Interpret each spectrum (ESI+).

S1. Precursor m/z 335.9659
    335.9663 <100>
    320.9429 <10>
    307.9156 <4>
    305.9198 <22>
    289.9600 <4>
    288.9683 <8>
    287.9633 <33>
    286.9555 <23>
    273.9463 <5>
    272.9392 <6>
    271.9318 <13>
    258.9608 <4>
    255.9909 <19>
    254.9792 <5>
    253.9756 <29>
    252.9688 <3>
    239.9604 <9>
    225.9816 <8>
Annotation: Reads as inorganic or metal-containing ion. Eluted at 12.8 min.

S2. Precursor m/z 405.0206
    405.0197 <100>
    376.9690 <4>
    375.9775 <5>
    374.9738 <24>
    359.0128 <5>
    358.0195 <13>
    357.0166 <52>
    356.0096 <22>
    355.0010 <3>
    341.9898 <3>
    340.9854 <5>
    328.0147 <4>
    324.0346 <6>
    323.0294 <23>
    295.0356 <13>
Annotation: Candidate ion formulas, none certain: C17H13N2O6S2+ 0.12. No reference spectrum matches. Eluted at 13.1 min.

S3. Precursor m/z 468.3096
    468.3115 <10> <C29H42NO4+ precursor>
    451.3020 <13>
    450.2993 <38> <C29H40NO3+ loss of H2O>
    433.2924 <7>
    432.2886 <31> <C29H38NO2+ loss of 2 H2O>
    150.0546 <100> <C8H8NO2+>
    135.1166 <8> <C10H15+>
    134.0591 <19> <C8H8NO+>
    127.0750 <6> <C7H11O2+>
    107.0844 <5>
    106.0647 <9> <C7H8N+>
    81.0699 <14> <C6H9+>
Annotation: C29H42NO4+; most likely C29H41NO4 as [M+H]+. No structure assigned. Likely class: Prenol lipids. Eluted at 13.2 min.
Possible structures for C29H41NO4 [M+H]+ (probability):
0.48 Xanthomonic acid, CC(=CCCC(C)=CCc1cc(C(=O)O)ccc1N)CCC=C(C)CCC=C(C)CCC(=O)O
0.52 other

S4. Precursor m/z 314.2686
    312.2885 <26>
    272.2575 <15> <C16H34NO2+ loss of C2H2O>
    268.2637 <22> <C17H34NO+ loss of CH2O2>
    227.2555 <18>
    226.2523 <100> <C15H32N+ loss of C3H4O3>
    97.1009 <5> <C7H13+>
    83.0849 <8> <C6H11+>
Annotation: Tentatively 2-acetamidohexadecanoic acid, CCCCCCCCCCCCCCC(NC(C)=O)C(=O)O or a related isomer (C18H35NO3, [M+H]+). Likely class: Carboxylic acids and derivatives. Eluted at 13.4 min.
Possible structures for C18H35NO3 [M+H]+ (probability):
0.67 2-acetamidohexadecanoic acid, CCCCCCCCCCCCCCC(NC(C)=O)C(=O)O
0.04 2-acetamido-4-hexyldecanoic acid, CCCCCCC(CCCCCC)CC(NC(C)=O)C(=O)O
0.29 other

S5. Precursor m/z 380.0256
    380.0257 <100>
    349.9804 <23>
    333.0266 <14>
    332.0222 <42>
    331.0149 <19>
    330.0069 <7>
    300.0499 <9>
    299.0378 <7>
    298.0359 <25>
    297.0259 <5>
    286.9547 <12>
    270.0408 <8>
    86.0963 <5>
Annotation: Losses from the precursor: CH4S to 332.0222. Fragments with one fitting formula: 86.0963 C5H12N+. Candidate ion formulas, none certain: C16H14NO6S2+ 0.26. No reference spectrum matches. Eluted at 13.4 min.

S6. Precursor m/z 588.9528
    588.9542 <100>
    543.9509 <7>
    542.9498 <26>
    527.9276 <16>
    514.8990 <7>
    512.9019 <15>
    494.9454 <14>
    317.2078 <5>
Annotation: Reads as inorganic or metal-containing ion. Eluted at 14.0 min.

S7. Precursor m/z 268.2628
    268.2641 <100> <C17H34NO+ precursor>
    251.2377 <23> <C17H31O+ loss of NH3>
    233.2263 <18> <C17H29+ loss of H2O + NH3>
    163.1481 <6>
    149.1319 <7>
    135.1185 <7>
    121.1013 <7> <C9H13+>
    114.0915 <11> <C6H12NO+>
    111.1168 <6> <C8H15+>
    111.0804 <6> <C7H11O+>
    100.0757 <9> <C5H10NO+>
    97.1015 <19> <C7H13+>
    97.0651 <8> <C6H9O+>
    95.0855 <12> <C7H11+>
    93.0696 <7> <C7H9+>
    83.0856 <22> <C6H11+>
    81.0702 <9> <C6H9+>
    69.0701 <7> <C5H9+>
Annotation: A weak lead: FA 17:1 amide, C17H33NO, [M+H]+. Eluted at 14.2 min.

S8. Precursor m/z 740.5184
    740.5174 <100> <C39H76NNaO8P+ precursor>
    683.4579 <6> <C36H69NaO8P+ loss of C3H7N>
    586.4879 <6>
    585.4852 <12>
    564.5070 <10>
    563.5040 <31>
    427.2215 <3> <C20H37NaO6P+>
    239.2364 <6> <C16H31O+>
    233.2275 <3> <C17H29+>
    178.0228 <10> <C3H10NNaO4P+>
    135.1164 <3> <C10H15+>
    121.1008 <3> <C9H13+>
    120.9657 <47>
    109.1016 <4> <C8H13+>
    97.1016 <3> <C7H13+>
    95.0851 <6> <C7H11+>
    83.0854 <3> <C6H11+>
    81.0693 <3> <C6H9+>
Annotation: The ion is C39H76NNaO8P+. Likely class: Glycerophospholipids. Eluted at 15.6 min.

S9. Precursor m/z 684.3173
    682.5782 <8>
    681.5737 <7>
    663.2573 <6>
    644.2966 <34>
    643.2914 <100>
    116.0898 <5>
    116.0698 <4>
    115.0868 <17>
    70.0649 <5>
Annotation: Fragments with one fitting formula: 115.0868 C5H11N2O+, 70.0649 C4H8N+. Formula: undetermined. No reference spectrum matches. Eluted at 18.2 min.

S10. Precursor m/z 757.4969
    757.4980 <44> <C39H75NaO10P+ precursor>
    195.0028 <100> <C3H9NaO6P+>
    176.9910 <5> <C3H7NaO5P+>
Annotation: C39H75NaO10P+; most likely C39H75O10P as [M+Na]+. No structure assigned. Likely class: Glycerophospholipids. Eluted at 18.5 min.

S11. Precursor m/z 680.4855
    680.4839 <100> <C35H71NO9P+ precursor>
    540.4697 <23>
    539.4670 <75> <C33H63O5+>
    329.2678 <13> <C19H37O4+>
    285.2414 <29> <C17H33O3+>
    254.2477 <9> <C16H32NO+>
    229.2157 <12> <C14H29O2+>
    211.2056 <43> <C14H27O+>
    116.0707 <9> <C5H10NO2+>
    115.0868 <35>
    111.1165 <15> <C8H15+>
    109.1011 <15> <C8H13+>
    97.1007 <13> <C7H13+>
    95.0857 <23> <C7H11+>
    85.1014 <16> <C6H13+>
    83.0850 <12> <C6H11+>
    81.0697 <11> <C6H9+>
    71.0857 <13> <C5H11+>
Annotation: A weak lead: PE 30:0;O, C35H70NO9P, [M+H]+. Eluted at 18.7 min.

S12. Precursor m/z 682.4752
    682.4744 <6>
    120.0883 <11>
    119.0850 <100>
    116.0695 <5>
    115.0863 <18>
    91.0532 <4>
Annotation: Fragments with one fitting formula: 119.0850 C9H11+, 115.0863 C5H11N2O+. Formula: undetermined. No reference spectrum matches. Eluted at 20.3 min.

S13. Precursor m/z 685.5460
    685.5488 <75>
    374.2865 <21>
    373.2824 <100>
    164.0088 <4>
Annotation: C40H74N2NaO5+; most likely C40H74N2O5 as [M+Na]+. No structure assigned. Likely class: Carboxylic acids and derivatives. Eluted at 21.9 min.
Possible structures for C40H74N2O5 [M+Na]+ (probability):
0.22 Cepaciamide A, CCCCCCCCCCCCCC(CC(=O)NC1CCCNC1=O)OC(=O)C(O)CCC1CC1CCCCCCCCCCCC
0.21 CCCCCCCCCCCCCC(CC(=O)NC1CCCNC1=O)OC(=O)C(O)CCCCCCCCC1CC1CCCCCC
0.57 other

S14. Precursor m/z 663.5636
    663.5661 <7> <C40H75N2O5+ precursor>
    524.4760 <7>
    523.4723 <25> <C33H63O4+>
    369.3116 <5> <C21H41N2O3+>
    352.2845 <13> <C21H38NO3+>
    351.3002 <13> <C21H39N2O2+>
    333.2906 <4> <C21H37N2O+>
    237.2210 <4> <C16H29O+>
    133.0973 <6> <C5H13N2O2+>
    116.0700 <18> <C5H10NO2+>
    115.0862 <100> <C5H11N2O+>
    109.1007 <4> <C8H13+>
    95.0853 <6> <C7H11+>
    70.0649 <17> <C4H8N+>
Annotation: C40H75N2O5+; most likely C40H74N2O5 as [M+H]+. No structure assigned. Eluted at 21.9 min.
Possible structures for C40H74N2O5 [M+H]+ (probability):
0.08 CCCCCCCC=CCCCCCCCC(=O)OC(C=CCCCCCCCC)CCCCCCC(=O)NC(CCCN)C(=O)O
0.04 CCCCCC=CCC=CCCCCCCCC(=O)OC(CCCCCCCC)CCCCCCCC(=O)NC(CCCN)C(=O)O
0.03 CCCCCC=CCC=CCCCCCCCCCCCC(=O)OC(CCCCCC)CCCCCC(=O)NC(CCCN)C(=O)O
0.85 other

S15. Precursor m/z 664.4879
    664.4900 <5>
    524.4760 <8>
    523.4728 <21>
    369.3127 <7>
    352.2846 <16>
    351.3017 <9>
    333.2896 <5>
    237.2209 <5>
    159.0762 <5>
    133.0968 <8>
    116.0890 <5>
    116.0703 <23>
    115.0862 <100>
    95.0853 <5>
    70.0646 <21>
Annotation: The ion is C35H71NO8P+. Some main peaks are unassigned, so the spectrum may be mixed. Eluted at 22.1 min.

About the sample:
Organism or sample type: Burkholderia
Acquired on: impact
Sample: medium: LB
Study: Burkholderia trimethoprim LB
Accession: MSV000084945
